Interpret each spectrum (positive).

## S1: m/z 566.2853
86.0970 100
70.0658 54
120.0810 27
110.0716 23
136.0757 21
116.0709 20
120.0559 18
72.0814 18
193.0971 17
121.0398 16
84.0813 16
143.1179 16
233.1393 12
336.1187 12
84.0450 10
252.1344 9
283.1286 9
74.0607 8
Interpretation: Low-mass fragments fit 143.1179 C7H15N2O+, 136.0757 C8H10NO+, 120.0810 C8H10N+, 120.0559 C6H6N3+, 116.0709 C5H10NO2+, 110.0716 C5H8N3+, 86.0970 C5H12N+, 84.0813 C5H10N+, 84.0450 C4H6NO+. Elutes at 488 s.

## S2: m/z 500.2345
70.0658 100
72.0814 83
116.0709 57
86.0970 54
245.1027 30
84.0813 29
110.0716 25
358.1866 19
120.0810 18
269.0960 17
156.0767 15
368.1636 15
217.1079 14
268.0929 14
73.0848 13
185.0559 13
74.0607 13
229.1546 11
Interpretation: Low-mass fragments fit 156.0767 C6H10N3O2+, 120.0810 C8H10N+, 116.0709 C5H10NO2+, 110.0716 C5H8N3+, 86.0970 C5H12N+, 84.0813 C5H10N+. Elutes at 490 s.

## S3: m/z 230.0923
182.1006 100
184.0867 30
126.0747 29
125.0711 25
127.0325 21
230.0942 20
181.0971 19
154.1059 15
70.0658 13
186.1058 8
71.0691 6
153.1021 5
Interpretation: Neutral losses: CH2O2 to 184.0867. Elutes at 490 s.

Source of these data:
Source given for the study: Streptomyces
Instrument: Q Exactive
Study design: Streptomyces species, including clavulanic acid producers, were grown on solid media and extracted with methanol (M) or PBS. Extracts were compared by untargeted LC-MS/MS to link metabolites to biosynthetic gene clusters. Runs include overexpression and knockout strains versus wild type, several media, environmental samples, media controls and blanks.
Medium: SY
Extract: methanol
Genotype: wild type
Project: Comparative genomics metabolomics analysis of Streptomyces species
